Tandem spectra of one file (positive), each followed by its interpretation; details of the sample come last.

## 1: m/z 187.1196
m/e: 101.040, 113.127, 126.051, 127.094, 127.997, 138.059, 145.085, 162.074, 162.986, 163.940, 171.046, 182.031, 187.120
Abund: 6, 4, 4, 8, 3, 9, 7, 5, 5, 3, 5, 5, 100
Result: Tentative composition C10H16N2Na+. This ion alone may not settle the call. Observed at 3.2 min.

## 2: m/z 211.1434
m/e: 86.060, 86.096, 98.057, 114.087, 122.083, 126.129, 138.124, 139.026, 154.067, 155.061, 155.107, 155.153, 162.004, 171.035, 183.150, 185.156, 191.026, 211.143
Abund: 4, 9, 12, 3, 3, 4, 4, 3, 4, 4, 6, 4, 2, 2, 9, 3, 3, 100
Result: Composition C11H19N2O2+; not identified further. Observed at 3.6 min.

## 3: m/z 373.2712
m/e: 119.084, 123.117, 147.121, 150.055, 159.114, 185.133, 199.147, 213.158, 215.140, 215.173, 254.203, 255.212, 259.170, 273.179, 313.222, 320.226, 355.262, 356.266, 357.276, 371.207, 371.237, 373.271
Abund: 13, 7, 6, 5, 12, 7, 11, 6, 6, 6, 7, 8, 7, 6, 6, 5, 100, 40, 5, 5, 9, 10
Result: Composition C24H37O3+; not identified further. A better scan would help confirm this. Estimated probability 0.97. Observed at 3.5 min.
Peak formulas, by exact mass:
123.117 C9H15+
199.147 C15H19+ (C9H18O3 lost)
255.212 C19H27+ (C5H10O3 lost)
259.170 C17H23O2+ (C7H14O lost)
355.262 C24H35O2+ (H2O lost)
373.271 C24H37O3+ (precursor)

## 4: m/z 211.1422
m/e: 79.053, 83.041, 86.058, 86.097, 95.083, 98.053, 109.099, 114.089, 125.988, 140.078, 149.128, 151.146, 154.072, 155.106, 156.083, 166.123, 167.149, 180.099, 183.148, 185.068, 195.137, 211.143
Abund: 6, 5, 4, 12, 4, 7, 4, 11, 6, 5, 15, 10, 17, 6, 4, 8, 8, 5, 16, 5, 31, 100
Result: Tentative composition C11H19N2O2+. A better scan would help confirm this. Observed at 3.6 min.

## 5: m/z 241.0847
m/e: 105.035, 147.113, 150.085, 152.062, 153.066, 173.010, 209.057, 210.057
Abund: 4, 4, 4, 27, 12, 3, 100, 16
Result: Composition C15H13O3+; not identified further. A better scan would help confirm this. Some main peaks are unassigned, so the spectrum may be mixed. Observed at 3.6 min.

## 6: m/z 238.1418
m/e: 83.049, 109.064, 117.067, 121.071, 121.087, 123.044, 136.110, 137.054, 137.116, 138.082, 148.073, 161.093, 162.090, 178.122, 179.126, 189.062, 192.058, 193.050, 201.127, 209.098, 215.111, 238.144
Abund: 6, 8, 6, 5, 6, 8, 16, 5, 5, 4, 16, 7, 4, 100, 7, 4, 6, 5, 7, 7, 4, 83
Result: C13H20NO3+; most likely C13H19NO3 as [M+H]+. No structure assigned. A better scan would help confirm this. Estimated probability 0.78. Observed at 3.4 min.
Peak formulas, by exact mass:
83.049 C5H7O+ (C8H13NO2 lost)
109.064 C7H9O+ (C6H11NO2 lost)
121.087 C5H13O3+ (C8H7N lost)
123.044 C7H7O2+ (C6H13NO lost)
136.110 C9H14N+ (C4H6O3 lost)
162.090 C10H12NO+ (C3H8O2 lost)
178.122 C11H16NO+ (C2H4O2 lost)
238.144 C13H20NO3+ (precursor)

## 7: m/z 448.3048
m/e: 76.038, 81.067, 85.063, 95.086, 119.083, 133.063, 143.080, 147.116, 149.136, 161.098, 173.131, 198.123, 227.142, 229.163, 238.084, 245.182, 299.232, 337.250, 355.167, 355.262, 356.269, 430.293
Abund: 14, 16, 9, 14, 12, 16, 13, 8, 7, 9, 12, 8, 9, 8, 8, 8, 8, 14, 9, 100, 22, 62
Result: C26H42NO5+; most likely C26H41NO5 as [M+H]+. No structure assigned. Estimated probability 0.72. Observed at 3.4 min.
Peak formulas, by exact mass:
85.063 C5H9O+
95.086 C7H11+
133.063 C9H9O+
147.116 C11H15+
173.131 C13H17+
227.142 C16H19O+
337.250 C24H33O+ (C2H9NO4 lost)
355.262 C24H35O2+ (C2H7NO3 lost)
356.269 C24H36O2+•
430.293 C26H40NO4+ (H2O lost)

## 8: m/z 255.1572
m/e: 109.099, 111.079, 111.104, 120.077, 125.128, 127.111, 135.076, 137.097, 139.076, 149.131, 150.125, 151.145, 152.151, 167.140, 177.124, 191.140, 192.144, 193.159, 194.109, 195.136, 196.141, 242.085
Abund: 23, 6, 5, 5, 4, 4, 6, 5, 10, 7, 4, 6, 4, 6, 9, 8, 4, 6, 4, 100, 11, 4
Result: Tentative composition C14H23O4+. A better scan would help confirm this. Estimated probability 0.88. Observed at 3.4 min.
Peak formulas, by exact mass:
139.076 C8H11O2+ (C6H12O2 lost)
193.159 C13H21O+ (CH2O3 lost)
195.136 C12H19O2+ (C2H4O2 lost)

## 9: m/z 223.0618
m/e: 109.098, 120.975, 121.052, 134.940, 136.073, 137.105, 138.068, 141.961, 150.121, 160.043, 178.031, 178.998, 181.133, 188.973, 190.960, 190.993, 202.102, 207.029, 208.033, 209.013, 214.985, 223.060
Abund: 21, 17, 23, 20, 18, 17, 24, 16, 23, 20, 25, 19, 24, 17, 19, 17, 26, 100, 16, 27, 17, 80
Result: Reads as siloxane background ion. A better scan would help confirm this. Estimated probability 0.93. Observed at 3.3 min.

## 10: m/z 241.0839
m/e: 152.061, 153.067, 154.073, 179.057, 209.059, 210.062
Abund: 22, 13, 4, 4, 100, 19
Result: C15H13O3+; most likely C15H12O3 as [M+H]+. No structure assigned. A better scan would help confirm this. Estimated probability 0.82. Observed at 3.6 min.
Chance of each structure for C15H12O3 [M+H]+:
Methyl 2-benzoylbenzoate, COC(=O)c1ccccc1C(=O)c1ccccc1 25%
other 75%
Peak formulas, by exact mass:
152.061 C12H8+•
209.059 C14H9O2+ (CH4O lost)

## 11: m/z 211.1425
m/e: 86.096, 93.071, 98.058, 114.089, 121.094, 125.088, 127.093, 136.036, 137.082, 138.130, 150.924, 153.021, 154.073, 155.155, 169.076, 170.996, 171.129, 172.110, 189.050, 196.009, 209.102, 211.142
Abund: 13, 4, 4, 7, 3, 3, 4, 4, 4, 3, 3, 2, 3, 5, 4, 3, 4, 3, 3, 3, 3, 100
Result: Composition C11H19N2O2+; not identified further. A better scan would help confirm this. Observed at 3.5 min.

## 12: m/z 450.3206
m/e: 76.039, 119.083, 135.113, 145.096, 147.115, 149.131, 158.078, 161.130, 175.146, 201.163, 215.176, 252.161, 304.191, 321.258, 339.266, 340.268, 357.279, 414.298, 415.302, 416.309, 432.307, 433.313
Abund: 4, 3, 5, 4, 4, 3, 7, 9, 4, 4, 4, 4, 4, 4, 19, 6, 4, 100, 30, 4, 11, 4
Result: Likely Glycoursodeoxycholic acid, CC(CCC(=O)NCC(=O)O)C1CCC2C3C(O)CC4CC(O)CCC4(C)C3CCC12C (C26H43NO5, [M+H]+). Likely class: Steroids and steroid derivatives. A better scan would help confirm this. Estimated probability 0.78. Observed at 3.2 min.
Chance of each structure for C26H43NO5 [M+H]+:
Glycoursodeoxycholic acid, CC(CCC(=O)NCC(=O)O)C1CCC2C3C(O)CC4CC(O)CCC4(C)C3CCC12C 78%
glycodeoxycholic acid, CC(CCC(=O)NCC(=O)O)C1CCC2C3CCC4CC(O)CCC4(C)C3CC(O)C12C 3%
other 19%
Peak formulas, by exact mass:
76.039 C2H6NO2+
321.258 C24H33+ (C2H11NO5 lost)
339.266 C24H35O+ (C2H9NO4 lost)
414.298 C26H40NO3+ (2 H2O lost)
432.307 C26H42NO4+ (H2O lost)

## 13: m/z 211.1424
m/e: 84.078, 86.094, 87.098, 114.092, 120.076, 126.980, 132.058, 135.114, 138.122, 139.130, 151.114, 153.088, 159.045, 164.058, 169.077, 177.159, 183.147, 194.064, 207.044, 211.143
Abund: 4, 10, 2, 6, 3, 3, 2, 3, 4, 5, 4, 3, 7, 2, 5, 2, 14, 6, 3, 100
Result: Composition C11H19N2O2+; not identified further. A better scan would help confirm this. Observed at 3.3 min.

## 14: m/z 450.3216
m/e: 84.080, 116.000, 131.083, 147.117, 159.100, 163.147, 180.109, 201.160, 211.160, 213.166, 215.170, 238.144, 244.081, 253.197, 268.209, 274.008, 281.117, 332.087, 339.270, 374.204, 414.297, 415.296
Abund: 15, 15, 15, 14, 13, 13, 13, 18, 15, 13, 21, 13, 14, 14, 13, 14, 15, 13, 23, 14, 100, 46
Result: Composition C26H44NO5+; not identified further. Some main peaks are unassigned, so the spectrum may be mixed. Observed at 3.6 min.

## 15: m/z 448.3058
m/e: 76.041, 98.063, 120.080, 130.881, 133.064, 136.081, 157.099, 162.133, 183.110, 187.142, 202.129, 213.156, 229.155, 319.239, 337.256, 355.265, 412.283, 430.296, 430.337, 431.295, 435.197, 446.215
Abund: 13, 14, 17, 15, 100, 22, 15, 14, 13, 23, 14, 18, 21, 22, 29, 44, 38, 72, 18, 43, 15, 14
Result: Composition C26H42NO5+; not identified further. Some main peaks are unassigned, so the spectrum may be mixed. Observed at 3.3 min.

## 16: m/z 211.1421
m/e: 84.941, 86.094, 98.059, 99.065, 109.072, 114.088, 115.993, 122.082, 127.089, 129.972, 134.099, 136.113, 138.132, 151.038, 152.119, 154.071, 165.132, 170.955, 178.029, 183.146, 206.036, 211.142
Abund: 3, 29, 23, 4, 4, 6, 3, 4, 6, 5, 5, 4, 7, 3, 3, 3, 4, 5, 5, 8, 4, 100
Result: Precursor loses CO to 183.146. Formula: undetermined. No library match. Observed at 3.6 min.

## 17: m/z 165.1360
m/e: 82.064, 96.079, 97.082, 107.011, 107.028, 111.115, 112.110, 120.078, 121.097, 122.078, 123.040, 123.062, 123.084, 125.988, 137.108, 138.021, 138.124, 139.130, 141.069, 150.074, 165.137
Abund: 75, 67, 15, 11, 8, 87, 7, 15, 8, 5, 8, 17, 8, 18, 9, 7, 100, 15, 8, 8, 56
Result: Precursor loses C2H7N to 120.078. Low-mass fragments fit 111.115 C8H15+, 82.064 C5H8N+. Formula: undetermined. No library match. Observed at 3.2 min.

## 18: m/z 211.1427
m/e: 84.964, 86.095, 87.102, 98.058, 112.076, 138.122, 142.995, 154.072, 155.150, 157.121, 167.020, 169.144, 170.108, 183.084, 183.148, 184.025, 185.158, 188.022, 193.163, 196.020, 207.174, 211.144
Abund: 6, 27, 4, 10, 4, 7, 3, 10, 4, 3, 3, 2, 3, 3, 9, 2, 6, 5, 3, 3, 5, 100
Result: C11H19N2O2+; most likely C11H18N2O2 as [M+H]+. No structure assigned. Observed at 3.6 min.

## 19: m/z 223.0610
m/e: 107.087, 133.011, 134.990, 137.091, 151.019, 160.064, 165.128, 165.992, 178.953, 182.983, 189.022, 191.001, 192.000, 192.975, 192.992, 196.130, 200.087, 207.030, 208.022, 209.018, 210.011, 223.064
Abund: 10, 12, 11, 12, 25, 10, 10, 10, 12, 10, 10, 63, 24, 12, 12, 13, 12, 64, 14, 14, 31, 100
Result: Formula: undetermined. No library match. Observed at 3.3 min.

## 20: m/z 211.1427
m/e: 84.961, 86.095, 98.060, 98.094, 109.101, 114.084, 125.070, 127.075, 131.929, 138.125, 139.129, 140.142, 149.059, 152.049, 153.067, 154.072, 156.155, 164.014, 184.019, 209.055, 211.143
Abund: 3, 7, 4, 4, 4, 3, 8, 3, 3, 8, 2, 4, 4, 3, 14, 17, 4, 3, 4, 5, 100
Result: Tentatively Cyclo(proline-leucine), CC(C)CC1NC(=O)C2CCCN2C1=O or a related isomer (C11H18N2O2, [M+H]+). Observed at 3.6 min.

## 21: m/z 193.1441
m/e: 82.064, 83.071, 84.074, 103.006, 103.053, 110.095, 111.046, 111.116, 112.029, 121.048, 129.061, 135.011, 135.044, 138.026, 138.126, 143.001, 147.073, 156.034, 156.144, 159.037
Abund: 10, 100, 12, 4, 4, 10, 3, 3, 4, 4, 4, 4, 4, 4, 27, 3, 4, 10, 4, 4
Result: C10H17N4+; most likely C10H16N4 as [M+H]+. No structure assigned. A better scan would help confirm this. Estimated probability 0.71. Observed at 3.5 min.
Peak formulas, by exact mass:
82.064 C5H8N+ (C5H9N3 lost)
103.053 C8H7+ (C2H10N4 lost)
138.126 C9H16N+ (CHN3 lost)

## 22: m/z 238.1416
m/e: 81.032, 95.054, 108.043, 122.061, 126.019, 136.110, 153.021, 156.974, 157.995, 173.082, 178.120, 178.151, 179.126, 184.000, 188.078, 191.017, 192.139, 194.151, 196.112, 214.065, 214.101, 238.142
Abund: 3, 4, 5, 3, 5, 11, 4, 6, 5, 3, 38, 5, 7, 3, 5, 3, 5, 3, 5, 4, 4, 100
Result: Tentative composition C11H21NNaO3+. Estimated probability 0.61. Observed at 3.4 min.
Peak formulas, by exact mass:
81.032 C5H5O+ (C6H16NNaO2 lost)
108.043 C4H7NNaO+ (C7H14O2 lost)
122.061 C7H8NO+ (C4H13NaO2 lost)
136.110 C7H15NNa+ (C4H6O3 lost)
178.120 C9H17NNaO+ (C2H4O2 lost)
194.151 C10H21NNaO+ (CO2 lost)
238.142 C11H21NNaO3+ (precursor)

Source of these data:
Source given for the study: Homo sapiens
MS platform: maXis
Study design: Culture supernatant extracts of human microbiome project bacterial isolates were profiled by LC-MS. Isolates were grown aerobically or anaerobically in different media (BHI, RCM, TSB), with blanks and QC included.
Strain: Propionibacterium acnes SK137
Material: culture supernatant
Extract: SPE, 100% methanol elution
Medium: reinforced clostridial medium
Setting: anaerobic
Method: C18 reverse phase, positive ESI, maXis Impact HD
Data set: HMP cultures full set
